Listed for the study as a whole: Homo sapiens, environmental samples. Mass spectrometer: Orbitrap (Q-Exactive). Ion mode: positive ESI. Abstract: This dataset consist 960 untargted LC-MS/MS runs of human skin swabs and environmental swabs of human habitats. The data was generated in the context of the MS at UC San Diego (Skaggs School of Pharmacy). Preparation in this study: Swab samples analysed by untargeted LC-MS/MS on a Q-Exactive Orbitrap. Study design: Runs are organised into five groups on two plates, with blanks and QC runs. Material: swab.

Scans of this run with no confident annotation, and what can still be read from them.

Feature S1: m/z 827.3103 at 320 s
strong (>30%): 83.050 [C5H7O+]
medium (5-30%): 95.013 [C5H3O2+] 121.065 [C8H9O+] 295.132 [C19H19O3+] 323.127 [C20H19O4+] 355.154 [C21H23O5+] 383.149 [C22H23O6+] 415.176 [C23H27O7+] 487.231 [C27H35O8+]
weak (<5%): 149.060 [C9H9O2+] 277.122 [C19H17O2+] 309.153 [C13H25O8+] 337.143 [C21H21O4+] 369.170 [C22H25O5+] 465.191 [C27H29O7+] 477.153 [C27H25O8+] 493.182 497.218 [C28H33O8+]
Annotation?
Best ion formula, uncertain: C42H51O17+.

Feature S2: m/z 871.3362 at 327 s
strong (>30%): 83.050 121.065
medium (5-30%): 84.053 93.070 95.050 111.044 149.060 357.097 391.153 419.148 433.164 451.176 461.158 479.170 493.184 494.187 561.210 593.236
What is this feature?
Low-mass fragments fit 121.065 C8H9O+, 111.044 C6H7O2+, 95.050 C6H7O+, 93.070 C7H9+, 83.050 C5H7O+. No formula scored well. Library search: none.

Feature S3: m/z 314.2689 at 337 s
strong (>30%): 76.040 [C2H6NO2+] 95.086 [C7H11+] 149.060
medium (5-30%): 81.070 [C6H9+] 83.086 [C6H11+] 85.065 [C5H9O+] 85.102 [C6H13+] 97.102 [C7H13+] 105.034 [C7H5O+] 107.086 [C8H11+] 109.101 [C8H13+] 121.101 [C9H13+] 123.117 [C9H15+] 135.117 [C10H15+] 147.117 [C11H15+] 149.132 [C11H17+] 159.117 [C12H15+] 297.258
Best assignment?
The ion is C18H36NO3+.

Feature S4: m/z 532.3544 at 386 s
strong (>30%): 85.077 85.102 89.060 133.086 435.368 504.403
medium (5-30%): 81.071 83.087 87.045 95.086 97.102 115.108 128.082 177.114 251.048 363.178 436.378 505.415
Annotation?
Low-mass fragments fit 89.060 C4H9O2+, 85.102 C6H13+. Commonly read as 89.060 (polyethylene glycol unit), though other structures fit. No formula scored well. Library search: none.

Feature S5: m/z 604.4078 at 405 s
strong (>30%): 85.077 89.060 [C4H9O2+] 133.086 [C6H13O3+] 507.426 [C28H59O7+]
medium (5-30%): 85.103 87.045 112.088 117.091 [C6H13O2+] 131.083 173.155 177.115 [C11H15NO+•] 177.130 236.241 264.271 283.177 313.315 441.359 [C26H49O5+] 508.437
What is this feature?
[M+NH4]+ of C28H58O10S; a weak lead is CCCCCCCCCCCCCCCCOCCOCCOCCOCCOCCOCCOS(=O)(=O)O or something close to it. Likely class: Organic sulfuric acids and derivatives.
Ranked candidates for C28H58O10S [M+NH4]+: CCCCCCCCCCCCCCCCOCCOCCOCCOCCOCCOCCOS(=O)(=O)O: 0.63; not listed: 0.37

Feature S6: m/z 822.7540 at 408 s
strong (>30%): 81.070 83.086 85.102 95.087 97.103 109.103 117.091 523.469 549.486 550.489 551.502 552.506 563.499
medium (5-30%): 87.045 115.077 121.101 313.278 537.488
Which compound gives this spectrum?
The ion is C51H100NO6+.

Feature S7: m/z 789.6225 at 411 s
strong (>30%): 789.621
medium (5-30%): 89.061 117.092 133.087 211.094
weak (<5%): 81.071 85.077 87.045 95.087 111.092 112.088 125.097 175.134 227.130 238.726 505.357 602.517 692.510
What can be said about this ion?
The ion is C46H86NaO8+. This ion alone may not settle the call.

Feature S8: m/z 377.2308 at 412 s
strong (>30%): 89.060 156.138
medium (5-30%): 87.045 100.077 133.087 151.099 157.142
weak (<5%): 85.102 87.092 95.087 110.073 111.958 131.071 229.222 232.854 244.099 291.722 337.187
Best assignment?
Low-mass fragments fit 100.077 C5H10NO+, 89.060 C4H9O2+. Commonly read as 89.060 (polyethylene glycol unit), though other structures fit. No formula scored well. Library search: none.

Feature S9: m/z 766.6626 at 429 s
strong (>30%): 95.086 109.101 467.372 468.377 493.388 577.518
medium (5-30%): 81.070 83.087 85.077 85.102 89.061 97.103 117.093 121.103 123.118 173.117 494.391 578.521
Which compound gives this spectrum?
Low-mass fragments fit 109.101 C8H13+, 95.086 C7H11+, 85.102 C6H13+, 81.070 C6H9+. No formula scored well. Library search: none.
